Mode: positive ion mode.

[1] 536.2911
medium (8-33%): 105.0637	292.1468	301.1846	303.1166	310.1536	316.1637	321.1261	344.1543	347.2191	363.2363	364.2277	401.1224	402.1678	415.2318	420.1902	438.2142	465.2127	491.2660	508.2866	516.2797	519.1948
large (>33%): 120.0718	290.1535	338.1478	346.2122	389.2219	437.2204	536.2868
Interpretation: Mass differences fit HF to 516.2797, CH3NO to 491.2660. tR 19.2 min.

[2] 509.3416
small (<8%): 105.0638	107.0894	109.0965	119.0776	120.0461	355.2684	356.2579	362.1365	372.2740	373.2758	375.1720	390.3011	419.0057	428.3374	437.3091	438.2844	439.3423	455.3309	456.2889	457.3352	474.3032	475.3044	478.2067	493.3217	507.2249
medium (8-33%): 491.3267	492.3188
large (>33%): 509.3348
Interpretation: Mass differences fit H2O to 491.3267, H2O + NH3 to 474.3032. tR 19.2 min.

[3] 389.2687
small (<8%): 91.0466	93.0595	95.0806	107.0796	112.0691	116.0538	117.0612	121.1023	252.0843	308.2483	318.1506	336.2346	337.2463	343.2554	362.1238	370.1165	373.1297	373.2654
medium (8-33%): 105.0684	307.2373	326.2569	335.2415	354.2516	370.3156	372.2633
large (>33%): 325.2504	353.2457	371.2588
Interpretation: [M+H]+ of C24H36O4; best candidate, uncertain: 3,12-Diketocholanic acid, CC(CCC(=O)O)C1CCC2C3CCC4CC(=O)CCC4(C)C3CC(=O)C12C. Class: Steroids and steroid derivatives. This scan alone may not settle the call. (p = 0.62). tR 19.1 min.
Assigned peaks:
371.2588 C24H35O3+
353.2457 C24H33O2+
325.2504 C23H33O+
Possible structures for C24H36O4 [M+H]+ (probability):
3,12-Diketocholanic acid, CC(CCC(=O)O)C1CCC2C3CCC4CC(=O)CCC4(C)C3CC(=O)C12C: 0.62
3,7-Diketocholanic acid, CC(CCC(=O)O)C1CCC2C3C(=O)CC4CC(=O)CCC4(C)C3CCC12C: 0.04
something else: 0.34

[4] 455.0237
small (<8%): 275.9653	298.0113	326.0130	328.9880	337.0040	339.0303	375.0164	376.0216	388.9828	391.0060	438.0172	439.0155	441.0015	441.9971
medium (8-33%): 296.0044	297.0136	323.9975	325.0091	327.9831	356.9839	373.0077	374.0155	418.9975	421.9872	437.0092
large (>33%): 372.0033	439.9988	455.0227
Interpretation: Mass differences fit H2O to 437.0092, CH2O2 + H2O to 391.0060. tR 19.4 min.

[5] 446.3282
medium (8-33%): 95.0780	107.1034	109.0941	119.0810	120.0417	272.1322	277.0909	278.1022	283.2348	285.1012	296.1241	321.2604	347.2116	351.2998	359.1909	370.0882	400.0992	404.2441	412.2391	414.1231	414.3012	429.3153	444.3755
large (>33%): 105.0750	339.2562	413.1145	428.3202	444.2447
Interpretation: Tentative composition C27H44NO4+. Some main peaks are unassigned, so the spectrum may be mixed. tR 19.5 min.

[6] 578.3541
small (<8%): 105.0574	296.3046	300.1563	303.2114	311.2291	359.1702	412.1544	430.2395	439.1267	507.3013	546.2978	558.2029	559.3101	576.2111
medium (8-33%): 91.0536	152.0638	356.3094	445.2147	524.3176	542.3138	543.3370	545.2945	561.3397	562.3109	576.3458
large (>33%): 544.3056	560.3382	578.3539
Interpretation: Mass differences fit H2O to 560.3382, 3 H2O to 524.3176. tR 19.3 min.

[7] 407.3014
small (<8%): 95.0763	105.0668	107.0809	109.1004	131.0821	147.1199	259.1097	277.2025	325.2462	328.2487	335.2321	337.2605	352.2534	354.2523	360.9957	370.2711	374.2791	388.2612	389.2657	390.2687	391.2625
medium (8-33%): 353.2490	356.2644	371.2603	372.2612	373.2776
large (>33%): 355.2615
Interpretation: Tentative composition C24H40NO4+. What was isolated is the M+1 isotope of that ion. tR 19.2 min.

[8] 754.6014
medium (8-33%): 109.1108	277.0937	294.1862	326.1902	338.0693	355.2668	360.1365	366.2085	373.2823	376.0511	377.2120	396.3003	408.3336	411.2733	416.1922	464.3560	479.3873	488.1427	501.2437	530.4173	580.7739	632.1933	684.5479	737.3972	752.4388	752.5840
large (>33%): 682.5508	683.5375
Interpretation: Candidate ion formulas, none certain: C47H80NO6+, score 0.11. tR 19.6 min.

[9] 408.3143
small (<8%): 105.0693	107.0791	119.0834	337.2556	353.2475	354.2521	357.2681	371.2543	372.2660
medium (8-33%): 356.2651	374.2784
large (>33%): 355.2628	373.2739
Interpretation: Likely formula C24H38O4 ([M+NH4]+, ion C24H42NO4+). Class: Steroids and steroid derivatives. (p = 0.97). tR 19.6 min.
Assigned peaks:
373.2739 C24H37O3+
355.2628 C24H35O2+
337.2556 C24H33O+
105.0693 C8H9+
Possible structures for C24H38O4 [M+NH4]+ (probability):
3a,7k-chenodeoxy-cholic-acid, CC(CCC(=O)O)C1CCC2C3C(=O)CC4CC(O)CCC4(C)C3CCC12C: 0.30
12alpha-hydroxy-3-oxo-5beta-cholan-24-oate, CC(CCC(=O)O)C1CCC2C3CCC4CC(=O)CCC4(C)C3CC(O)C12C: 0.17
CC(CCC(=O)O)C1CCC2C3CC(=O)C4CC(O)CCC4(C)C3CCC12C: 0.05
something else: 0.48

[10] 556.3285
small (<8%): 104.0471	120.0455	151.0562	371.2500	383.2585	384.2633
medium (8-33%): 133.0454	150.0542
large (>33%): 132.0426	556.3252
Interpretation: Tentative composition C27H51NNaO7S+. This ion alone may not settle the call. (p = 0.88). tR 19.5 min.
Assigned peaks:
556.3252 precursor
132.0426 C6H7NNaO+

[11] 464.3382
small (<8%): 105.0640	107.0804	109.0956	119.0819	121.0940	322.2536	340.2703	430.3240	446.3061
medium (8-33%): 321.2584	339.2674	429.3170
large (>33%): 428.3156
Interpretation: [M+H]+ of C27H45NO5; probably CC(CCC(=O)NCCC(=O)O)C1CCC2C3CCC4CC(O)CCC4(C)C3CC(O)C12C or a near isomer. Class: Steroids and steroid derivatives. (p = 0.74). tR 19.5 min.
Assigned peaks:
428.3156 C27H42NO3+
339.2674 C24H35O+
321.2584 C24H33+

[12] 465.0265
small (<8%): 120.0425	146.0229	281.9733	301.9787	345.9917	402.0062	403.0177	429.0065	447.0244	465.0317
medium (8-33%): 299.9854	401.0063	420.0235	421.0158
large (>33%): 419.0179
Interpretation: Mass differences fit CH2O2 to 419.0179, CH2O2 + H2O to 401.0063. tR 19.3 min.

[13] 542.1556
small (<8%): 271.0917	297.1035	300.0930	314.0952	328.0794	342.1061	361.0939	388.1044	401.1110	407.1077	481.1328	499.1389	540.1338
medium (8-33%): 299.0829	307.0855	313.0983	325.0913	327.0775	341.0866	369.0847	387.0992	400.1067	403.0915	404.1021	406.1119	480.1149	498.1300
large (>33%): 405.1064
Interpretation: Candidate ion formulas, none certain: C23H28NO14+, score 0.19. tR 19.0 min.

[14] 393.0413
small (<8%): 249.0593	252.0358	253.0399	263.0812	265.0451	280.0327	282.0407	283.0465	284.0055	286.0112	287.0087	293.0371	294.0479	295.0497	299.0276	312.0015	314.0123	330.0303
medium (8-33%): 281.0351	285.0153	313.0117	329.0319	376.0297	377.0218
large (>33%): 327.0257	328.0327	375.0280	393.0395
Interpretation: Mass differences fit H2O to 375.0280. Candidate ion formulas, none certain: C16H13N2O8S+, score 0.30. tR 19.0 min.

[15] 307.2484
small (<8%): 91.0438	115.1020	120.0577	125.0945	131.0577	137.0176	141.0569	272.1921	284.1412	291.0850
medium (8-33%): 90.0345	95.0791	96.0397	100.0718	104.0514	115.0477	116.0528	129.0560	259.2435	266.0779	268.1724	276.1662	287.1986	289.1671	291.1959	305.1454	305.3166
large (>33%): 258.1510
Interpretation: Mass differences fit CH4S to 259.2435. Small ions: 90.0345 C6H4N+. tR 19.1 min.

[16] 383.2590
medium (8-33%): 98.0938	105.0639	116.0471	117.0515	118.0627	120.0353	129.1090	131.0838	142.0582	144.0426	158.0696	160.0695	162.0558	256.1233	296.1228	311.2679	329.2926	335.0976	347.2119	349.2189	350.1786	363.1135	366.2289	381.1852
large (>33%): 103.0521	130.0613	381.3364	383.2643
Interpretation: Tentative composition C25H35O3+. This ion alone may not settle the call. tR 19.3 min.

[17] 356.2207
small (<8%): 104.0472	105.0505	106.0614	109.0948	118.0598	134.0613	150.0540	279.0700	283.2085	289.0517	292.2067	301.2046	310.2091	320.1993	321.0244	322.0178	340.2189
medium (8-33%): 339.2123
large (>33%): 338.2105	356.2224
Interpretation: Tentative composition C22H30NO3+. (p = 0.86). tR 18.9 min.
Assigned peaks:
356.2224 precursor
338.2105 C22H28NO2+
320.1993 C22H26NO+
150.0540 C8H8NO2+

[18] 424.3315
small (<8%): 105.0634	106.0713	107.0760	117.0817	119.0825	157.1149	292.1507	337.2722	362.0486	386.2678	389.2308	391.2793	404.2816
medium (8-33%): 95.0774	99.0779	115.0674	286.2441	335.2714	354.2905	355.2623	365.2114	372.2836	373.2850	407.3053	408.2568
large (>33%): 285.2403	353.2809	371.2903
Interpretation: Mass differences fit NH3 to 407.3053. tR 19.2 min.

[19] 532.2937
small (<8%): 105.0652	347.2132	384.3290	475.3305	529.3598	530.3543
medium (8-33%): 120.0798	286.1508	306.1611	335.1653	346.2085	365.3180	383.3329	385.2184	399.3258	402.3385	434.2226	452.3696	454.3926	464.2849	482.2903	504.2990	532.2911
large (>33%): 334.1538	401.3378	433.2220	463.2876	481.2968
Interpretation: Tentative composition C30H38N5O4+. This ion alone may not settle the call. (p = 0.73). tR 19.6 min.
Assigned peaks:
532.2911 precursor
504.2990 C29H38N5O3+
433.2220 C25H29N4O3+
385.2184 C27H29O2+
335.1653 C22H23O3+
306.1611 C19H20N3O+
286.1508 C11H20N5O4+
120.0798 C8H10N+
105.0652 C3H9N2O2+

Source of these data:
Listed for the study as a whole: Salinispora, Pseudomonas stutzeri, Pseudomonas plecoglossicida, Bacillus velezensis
Instrument: micrOTOF-Q II
Preparation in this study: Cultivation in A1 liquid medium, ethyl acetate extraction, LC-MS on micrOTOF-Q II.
Extract: ethyl acetate
Medium: A1 liquid medium
Material: culture extract
Data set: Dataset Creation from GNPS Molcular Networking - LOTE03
